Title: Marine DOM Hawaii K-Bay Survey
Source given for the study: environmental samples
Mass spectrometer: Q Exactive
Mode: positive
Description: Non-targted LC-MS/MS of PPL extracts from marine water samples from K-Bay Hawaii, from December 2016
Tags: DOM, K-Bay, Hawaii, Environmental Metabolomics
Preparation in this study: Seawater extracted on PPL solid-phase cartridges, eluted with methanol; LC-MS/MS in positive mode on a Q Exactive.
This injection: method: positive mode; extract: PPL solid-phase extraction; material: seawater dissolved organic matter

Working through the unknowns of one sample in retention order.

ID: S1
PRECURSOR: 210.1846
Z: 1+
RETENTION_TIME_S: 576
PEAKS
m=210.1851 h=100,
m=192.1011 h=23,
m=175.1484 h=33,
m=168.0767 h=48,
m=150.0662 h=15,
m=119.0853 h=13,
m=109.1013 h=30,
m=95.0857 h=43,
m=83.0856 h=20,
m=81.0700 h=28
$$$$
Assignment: By mass alone: 109.1013 C8H13+, 95.0857 C7H11+, 83.0856 C6H11+, 81.0700 C6H9+. No confident formula. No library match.

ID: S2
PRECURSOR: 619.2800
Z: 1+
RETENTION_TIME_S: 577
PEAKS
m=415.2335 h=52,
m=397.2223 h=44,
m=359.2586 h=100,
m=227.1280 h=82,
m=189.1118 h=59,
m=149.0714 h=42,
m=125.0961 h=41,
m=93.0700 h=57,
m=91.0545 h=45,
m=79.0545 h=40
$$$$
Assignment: By mass alone: 125.0961 C8H13O+, 93.0700 C7H9+, 91.0545 C7H7+, 79.0545 C6H7+. Often a marker: 91.0545 (benzyl or tropylium); isomers are possible. No confident formula. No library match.

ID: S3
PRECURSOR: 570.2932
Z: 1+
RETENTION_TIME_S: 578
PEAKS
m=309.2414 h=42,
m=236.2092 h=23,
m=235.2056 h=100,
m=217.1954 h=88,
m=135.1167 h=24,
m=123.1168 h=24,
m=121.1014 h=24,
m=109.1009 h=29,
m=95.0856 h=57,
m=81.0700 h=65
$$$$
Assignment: By mass alone: 135.1167 C10H15+, 123.1168 C9H15+, 121.1014 C9H13+, 109.1009 C8H13+, 95.0856 C7H11+, 81.0700 C6H9+. No confident formula. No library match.

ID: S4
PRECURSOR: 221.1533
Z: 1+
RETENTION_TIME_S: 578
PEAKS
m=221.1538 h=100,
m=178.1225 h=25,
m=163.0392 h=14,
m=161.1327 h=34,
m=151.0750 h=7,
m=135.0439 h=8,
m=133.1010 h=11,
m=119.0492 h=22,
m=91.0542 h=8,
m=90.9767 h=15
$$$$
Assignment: By mass alone: 161.1327 C12H17+, 133.1010 C10H13+, 91.0542 C7H7+. Often a marker: 91.0542 (benzyl or tropylium); isomers are possible. No confident formula. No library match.

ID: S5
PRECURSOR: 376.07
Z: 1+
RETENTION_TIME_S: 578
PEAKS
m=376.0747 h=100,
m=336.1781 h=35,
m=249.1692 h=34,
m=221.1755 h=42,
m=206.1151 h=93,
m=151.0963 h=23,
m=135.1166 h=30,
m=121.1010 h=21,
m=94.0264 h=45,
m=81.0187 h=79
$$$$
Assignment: By mass alone: 135.1166 C10H15+, 121.1010 C9H13+. No confident formula. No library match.

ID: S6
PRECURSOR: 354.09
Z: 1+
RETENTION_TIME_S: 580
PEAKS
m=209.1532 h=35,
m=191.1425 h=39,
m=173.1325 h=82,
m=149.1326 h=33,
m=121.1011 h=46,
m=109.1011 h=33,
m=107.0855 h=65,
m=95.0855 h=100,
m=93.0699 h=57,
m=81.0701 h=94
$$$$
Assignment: By mass alone: 149.1326 C11H17+, 121.1011 C9H13+, 109.1011 C8H13+, 107.0855 C8H11+, 95.0855 C7H11+, 93.0699 C7H9+, 81.0701 C6H9+. No confident formula. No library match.

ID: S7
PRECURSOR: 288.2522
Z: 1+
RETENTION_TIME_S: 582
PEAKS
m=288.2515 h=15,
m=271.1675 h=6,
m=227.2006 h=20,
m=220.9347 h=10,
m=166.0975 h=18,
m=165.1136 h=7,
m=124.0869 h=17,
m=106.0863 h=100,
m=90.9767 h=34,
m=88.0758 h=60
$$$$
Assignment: By mass alone: 106.0863 C4H12NO2+, 88.0758 C4H10NO+. No confident formula. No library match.

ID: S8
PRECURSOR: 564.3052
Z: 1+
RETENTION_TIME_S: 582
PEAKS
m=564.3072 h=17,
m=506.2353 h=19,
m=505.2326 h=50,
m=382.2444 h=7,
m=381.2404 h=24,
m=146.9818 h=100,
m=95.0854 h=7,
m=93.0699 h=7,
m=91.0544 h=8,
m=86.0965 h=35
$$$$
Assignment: By mass alone: 95.0854 C7H11+, 93.0699 C7H9+, 91.0544 C7H7+, 86.0965 C5H12N+. No confident formula. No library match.
